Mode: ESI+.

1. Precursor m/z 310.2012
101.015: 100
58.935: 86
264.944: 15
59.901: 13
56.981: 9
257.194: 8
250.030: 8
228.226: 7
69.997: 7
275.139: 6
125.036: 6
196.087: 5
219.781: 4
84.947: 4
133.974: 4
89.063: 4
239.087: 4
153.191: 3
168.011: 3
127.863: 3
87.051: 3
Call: Ion formula probably C17H28NO4+. A better scan would help confirm this. Much of the strong signal is not assigned to this ion. tR 3514 s.

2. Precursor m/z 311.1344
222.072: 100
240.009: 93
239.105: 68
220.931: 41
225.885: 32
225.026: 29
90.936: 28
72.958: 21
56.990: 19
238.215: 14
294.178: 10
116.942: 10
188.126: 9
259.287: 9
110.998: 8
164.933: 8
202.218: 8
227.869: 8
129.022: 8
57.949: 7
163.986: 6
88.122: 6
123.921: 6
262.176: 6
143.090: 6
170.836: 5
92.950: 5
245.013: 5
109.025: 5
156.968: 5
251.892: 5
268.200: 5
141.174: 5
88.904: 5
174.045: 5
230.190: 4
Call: Reads as siloxane background ion. A better scan would help confirm this. tR 3514 s.

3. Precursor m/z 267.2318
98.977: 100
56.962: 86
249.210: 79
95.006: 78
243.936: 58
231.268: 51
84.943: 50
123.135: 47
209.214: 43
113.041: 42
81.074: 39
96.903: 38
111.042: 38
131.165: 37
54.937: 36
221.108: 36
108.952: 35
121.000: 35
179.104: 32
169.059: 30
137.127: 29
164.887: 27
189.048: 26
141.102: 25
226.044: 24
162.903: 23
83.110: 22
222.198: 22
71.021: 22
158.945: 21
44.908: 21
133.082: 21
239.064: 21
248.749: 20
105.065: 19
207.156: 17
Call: Unassigned. tR 3516 s.

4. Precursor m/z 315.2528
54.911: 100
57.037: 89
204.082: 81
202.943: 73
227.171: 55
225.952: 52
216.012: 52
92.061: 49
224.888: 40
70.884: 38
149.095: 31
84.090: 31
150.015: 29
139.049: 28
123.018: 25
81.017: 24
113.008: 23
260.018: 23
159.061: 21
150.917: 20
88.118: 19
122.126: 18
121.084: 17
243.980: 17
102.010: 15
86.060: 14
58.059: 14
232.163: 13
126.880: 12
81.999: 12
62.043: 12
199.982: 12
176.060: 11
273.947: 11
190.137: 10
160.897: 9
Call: Ion formula probably C18H35O4+. Much of the strong signal is not assigned to this ion. tR 3514 s.

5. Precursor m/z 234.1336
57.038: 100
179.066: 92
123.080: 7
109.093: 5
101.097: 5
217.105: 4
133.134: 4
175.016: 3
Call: Ion formula probably C10H20NO5+. Much of the strong signal is not assigned to this ion. tR 3516 s.

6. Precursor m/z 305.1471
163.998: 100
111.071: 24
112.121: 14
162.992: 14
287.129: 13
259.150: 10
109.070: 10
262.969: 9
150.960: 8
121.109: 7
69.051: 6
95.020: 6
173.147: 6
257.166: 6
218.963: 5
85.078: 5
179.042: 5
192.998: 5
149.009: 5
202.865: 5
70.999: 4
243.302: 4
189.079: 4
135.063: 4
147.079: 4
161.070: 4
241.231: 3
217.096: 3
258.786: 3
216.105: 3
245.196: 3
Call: Ion formula probably C14H22N2NaO4+. A better scan would help confirm this. tR 3515 s.

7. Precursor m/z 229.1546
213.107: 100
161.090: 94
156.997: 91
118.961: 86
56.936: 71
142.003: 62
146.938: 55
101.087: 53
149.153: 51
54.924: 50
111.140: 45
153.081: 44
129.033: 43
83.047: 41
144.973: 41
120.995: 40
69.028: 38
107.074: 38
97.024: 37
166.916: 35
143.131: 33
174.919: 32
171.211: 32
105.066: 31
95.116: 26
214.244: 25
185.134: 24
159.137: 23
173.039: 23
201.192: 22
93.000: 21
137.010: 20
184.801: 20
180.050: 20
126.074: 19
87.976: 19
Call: Ion formula probably C11H21N2O3+. A better scan would help confirm this. Much of the strong signal is not assigned to this ion. tR 3517 s.

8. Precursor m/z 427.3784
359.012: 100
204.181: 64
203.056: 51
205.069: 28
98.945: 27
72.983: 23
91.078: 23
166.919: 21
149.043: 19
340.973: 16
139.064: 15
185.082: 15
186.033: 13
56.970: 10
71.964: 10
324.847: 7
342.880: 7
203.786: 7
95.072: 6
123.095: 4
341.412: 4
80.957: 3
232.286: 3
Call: Composition C26H51O4+; not identified further. A better scan would help confirm this. Much of the strong signal is not assigned to this ion. tR 3516 s.

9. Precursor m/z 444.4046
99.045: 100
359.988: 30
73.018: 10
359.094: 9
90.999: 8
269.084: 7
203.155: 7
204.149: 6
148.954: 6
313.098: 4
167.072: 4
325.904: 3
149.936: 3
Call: Composition C26H54NO4+; not identified further. A better scan would help confirm this. tR 3513 s.

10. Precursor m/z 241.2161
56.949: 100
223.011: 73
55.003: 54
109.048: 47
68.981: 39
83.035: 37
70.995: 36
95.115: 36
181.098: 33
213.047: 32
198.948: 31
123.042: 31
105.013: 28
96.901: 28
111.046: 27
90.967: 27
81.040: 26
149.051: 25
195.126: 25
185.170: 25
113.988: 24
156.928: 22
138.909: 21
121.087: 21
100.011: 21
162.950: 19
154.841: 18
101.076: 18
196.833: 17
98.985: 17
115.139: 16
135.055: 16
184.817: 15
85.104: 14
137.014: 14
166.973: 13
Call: Ion formula probably C15H29O2+. Much of the strong signal is not assigned to this ion. tR 3515 s.

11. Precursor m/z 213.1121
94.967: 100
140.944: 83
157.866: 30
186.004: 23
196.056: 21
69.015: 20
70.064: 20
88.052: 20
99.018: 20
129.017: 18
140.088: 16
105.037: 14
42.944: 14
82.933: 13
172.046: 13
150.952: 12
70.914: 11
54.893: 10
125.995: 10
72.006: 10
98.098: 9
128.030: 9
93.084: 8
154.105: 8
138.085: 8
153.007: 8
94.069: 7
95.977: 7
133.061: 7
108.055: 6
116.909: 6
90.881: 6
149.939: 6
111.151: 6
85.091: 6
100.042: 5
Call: No annotation. tR 3515 s.

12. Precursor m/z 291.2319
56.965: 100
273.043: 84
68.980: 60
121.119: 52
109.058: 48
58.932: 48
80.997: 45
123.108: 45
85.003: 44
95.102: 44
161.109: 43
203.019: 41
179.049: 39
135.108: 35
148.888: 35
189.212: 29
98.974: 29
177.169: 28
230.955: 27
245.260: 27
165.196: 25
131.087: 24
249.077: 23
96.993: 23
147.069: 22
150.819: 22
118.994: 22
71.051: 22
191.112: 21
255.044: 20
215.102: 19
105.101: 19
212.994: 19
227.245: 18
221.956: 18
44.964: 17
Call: Ion formula probably C19H31O2+. Much of the strong signal is not assigned to this ion. tR 3512 s.

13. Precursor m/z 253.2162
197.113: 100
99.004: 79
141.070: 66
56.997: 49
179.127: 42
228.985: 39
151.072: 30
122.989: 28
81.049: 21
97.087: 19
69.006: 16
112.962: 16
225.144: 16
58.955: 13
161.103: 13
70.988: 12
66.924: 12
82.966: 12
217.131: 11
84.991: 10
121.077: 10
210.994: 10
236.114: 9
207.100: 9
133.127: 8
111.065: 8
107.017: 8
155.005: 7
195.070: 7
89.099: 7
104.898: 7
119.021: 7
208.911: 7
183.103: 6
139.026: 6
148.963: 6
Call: Ion formula probably C16H29O2+. Much of the strong signal is not assigned to this ion. tR 3516 s.

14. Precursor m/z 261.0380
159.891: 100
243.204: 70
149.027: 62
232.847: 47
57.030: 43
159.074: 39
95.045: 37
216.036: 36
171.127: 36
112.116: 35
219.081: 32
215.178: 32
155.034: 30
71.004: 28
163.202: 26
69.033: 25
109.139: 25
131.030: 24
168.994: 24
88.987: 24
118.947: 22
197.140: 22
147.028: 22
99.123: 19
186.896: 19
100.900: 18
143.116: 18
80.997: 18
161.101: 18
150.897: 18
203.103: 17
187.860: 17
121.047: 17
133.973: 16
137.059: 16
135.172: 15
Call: Unassigned. tR 3516 s.

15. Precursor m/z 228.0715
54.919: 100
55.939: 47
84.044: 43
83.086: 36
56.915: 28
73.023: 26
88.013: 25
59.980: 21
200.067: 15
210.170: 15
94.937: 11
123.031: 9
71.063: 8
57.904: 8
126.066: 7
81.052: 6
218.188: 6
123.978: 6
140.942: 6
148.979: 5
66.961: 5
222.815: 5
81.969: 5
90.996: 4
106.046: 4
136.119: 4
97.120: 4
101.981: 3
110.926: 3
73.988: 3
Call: Unknown. tR 3515 s.

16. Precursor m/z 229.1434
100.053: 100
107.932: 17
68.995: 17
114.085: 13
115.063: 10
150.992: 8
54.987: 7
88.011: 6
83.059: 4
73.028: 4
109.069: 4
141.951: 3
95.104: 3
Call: Ion formula probably C12H21O4+. Another ion of the same compound would help confirm this. tR 3516 s.

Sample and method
Sample origin: Homo sapiens
Instrument: Orbitrap Eclipse
Material: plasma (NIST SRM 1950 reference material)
Method: MS/MS in quadrupole linear ion trap
Study: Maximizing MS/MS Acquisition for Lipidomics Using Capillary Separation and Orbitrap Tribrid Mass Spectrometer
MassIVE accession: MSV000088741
